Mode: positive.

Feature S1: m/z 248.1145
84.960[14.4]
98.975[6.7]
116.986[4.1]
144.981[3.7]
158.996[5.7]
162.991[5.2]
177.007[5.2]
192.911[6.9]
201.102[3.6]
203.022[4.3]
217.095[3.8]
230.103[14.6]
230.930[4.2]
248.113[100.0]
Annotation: Losses from the precursor: H2O to 230.103. Observed at 0.9 min.

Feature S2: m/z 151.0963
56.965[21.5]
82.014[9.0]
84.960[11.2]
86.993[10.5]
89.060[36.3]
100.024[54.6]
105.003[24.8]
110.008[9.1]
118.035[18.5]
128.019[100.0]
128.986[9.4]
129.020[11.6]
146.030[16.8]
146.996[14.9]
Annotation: The ion is C6H15O4+. Much of the strong signal is not assigned to this ion. Observed at 0.9 min.

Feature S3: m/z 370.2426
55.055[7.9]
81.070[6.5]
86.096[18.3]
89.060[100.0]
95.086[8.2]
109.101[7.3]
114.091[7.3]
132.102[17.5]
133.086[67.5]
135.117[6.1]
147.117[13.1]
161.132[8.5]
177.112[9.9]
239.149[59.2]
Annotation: Tentative composition C17H32N5O4+. This ion alone may not settle the call. Observed at 0.8 min.
Annotated peaks: 55.055 = C4H7+; 81.070 = C6H9+; 86.096 = C5H12N+; 95.086 = C7H11+; 109.101 = C8H13+; 114.091 = C6H12NO+; 132.102 = C6H14NO2+; 135.117 = C10H15+; 147.117 = C11H15+; 161.132 = C12H17+; 239.149 = C11H19N4O2+

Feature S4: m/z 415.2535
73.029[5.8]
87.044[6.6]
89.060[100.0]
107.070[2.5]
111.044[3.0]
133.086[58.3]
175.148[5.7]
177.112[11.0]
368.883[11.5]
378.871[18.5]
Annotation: [M+H]+ of C18H38O10; probably Nonaethylene glycol, OCCOCCOCCOCCOCCOCCOCCOCCOCCO or a near isomer. Likely class: Organooxygen compounds. Observed at 1.0 min.
Chance of each structure for C18H38O10 [M+H]+: Nonaethylene glycol, OCCOCCOCCOCCOCCOCCOCCOCCOCCO, p=43%; not listed, p=57%
Annotated peaks: 73.029 = C3H5O2+; 87.044 = C4H7O2+; 89.060 = C4H9O2+; 175.148 = C13H19+; 177.112 = C8H17O4+

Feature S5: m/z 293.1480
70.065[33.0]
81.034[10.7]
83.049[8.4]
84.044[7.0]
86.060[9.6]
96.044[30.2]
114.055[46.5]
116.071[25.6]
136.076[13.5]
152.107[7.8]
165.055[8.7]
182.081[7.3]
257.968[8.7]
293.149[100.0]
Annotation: Tentative composition C15H21N2O4+. The call may need more than this one scan. Observed at 1.0 min.
Annotated peaks: 70.065 = C4H8N+; 81.034 = C5H5O+; 83.049 = C5H7O+; 84.044 = C4H6NO+; 86.060 = C4H8NO+; 96.044 = C5H6NO+; 114.055 = C5H8NO2+; 116.071 = C5H10NO2+; 136.076 = C8H10NO+; 152.107 = C9H14NO+; 165.055 = C9H9O3+; 182.081 = C9H12NO3+; 293.149 = C15H21N2O4+ (precursor)

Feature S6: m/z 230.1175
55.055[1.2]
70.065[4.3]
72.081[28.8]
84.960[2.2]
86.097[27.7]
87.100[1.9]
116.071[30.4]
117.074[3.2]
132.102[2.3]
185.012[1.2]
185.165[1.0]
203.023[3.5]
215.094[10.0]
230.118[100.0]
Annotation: Ion C14H16NO2+, likely [M+H]+ of C14H15NO2; structure open. Observed at 0.9 min.
Chance of each structure for C14H15NO2 [M+H]+: 5-methoxy-2,3,4,10-tetrahydro-1H-acridin-9-one, COc1cccc2c(=O)c3c([nH]c12)CCCC3, p=11%; 6-methoxy-2,4-dimethyl-2,3-dihydrofuro[3,2-c]quinoline, COc1cccc2c3c(c(C)nc12)CC(C)O3, p=6%; not listed, p=83%
Annotated peaks: 55.055 = C4H7+; 70.065 = C4H8N+; 72.081 = C4H10N+; 116.071 = C5H10NO2+; 215.094 = C13H13NO2+•; 230.118 = C14H16NO2+ (precursor)

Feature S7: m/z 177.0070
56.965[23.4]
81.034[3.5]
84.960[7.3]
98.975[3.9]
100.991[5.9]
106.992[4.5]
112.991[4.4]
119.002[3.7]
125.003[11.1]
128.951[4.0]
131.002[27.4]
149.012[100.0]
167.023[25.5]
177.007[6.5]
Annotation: Reads as metal adduct ion. Observed at 0.9 min.

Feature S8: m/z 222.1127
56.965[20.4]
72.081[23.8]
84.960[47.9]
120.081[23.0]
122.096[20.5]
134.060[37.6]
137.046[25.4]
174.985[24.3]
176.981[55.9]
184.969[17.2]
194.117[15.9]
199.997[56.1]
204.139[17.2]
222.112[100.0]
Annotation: Tentative composition C12H16NO3+. Observed at 0.9 min.

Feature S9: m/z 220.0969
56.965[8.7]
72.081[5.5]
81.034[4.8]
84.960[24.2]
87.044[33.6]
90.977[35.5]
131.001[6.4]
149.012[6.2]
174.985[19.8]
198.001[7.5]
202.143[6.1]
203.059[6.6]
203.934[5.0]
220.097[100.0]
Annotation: Tentative composition C12H14NO3+. Observed at 0.9 min.

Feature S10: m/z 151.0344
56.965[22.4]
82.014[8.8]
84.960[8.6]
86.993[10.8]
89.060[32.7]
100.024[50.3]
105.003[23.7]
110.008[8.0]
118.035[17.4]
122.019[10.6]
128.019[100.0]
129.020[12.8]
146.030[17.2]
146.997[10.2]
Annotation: Likely magnesium adduct ion: MgC5H7N2O2+. A better scan would help confirm this. Observed at 0.9 min.

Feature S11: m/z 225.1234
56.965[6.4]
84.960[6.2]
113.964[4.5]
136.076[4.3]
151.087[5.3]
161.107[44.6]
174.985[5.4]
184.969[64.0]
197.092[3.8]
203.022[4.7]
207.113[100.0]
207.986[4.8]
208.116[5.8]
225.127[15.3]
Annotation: Ion C11H17N2O3+, likely [M+H]+ of C11H16N2O3; structure open. Observed at 1.0 min.
Annotated peaks: 136.076 = C8H10NO+; 151.087 = C8H11N2O+; 161.107 = C10H13N2+; 207.113 = C11H15N2O2+

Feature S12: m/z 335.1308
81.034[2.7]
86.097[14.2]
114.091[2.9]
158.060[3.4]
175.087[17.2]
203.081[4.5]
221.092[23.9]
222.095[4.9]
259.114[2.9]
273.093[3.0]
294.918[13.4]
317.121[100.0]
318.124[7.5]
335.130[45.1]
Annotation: Losses from the precursor: H2O to 317.121. Low-mass fragments fit 86.097 C5H12N+. Observed at 1.0 min.

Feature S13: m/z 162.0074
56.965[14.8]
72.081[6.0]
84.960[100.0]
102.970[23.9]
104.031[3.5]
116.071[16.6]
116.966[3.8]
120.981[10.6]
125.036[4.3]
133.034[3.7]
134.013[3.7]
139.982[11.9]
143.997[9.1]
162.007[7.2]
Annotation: Reads as metal adduct ion. Observed at 1.0 min.

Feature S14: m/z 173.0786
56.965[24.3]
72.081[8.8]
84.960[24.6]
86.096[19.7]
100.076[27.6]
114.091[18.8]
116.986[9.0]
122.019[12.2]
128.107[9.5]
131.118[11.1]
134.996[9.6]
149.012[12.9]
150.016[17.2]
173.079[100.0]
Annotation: Not annotated. Observed at 0.9 min.

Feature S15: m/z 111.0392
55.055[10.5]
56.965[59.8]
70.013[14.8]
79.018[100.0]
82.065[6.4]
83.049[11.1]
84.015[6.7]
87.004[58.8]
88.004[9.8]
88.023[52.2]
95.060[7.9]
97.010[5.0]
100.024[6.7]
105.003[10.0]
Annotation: Not annotated. Observed at 0.9 min.

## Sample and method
Species: Homo sapiens
Mass spectrometer: Q Exactive
Study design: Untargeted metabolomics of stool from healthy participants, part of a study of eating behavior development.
Sample: extract: ethanol-water (9:1); method: C18 RP-UHPLC, Q Exactive, positive mode; clinical group: healthy; material: stool
Project: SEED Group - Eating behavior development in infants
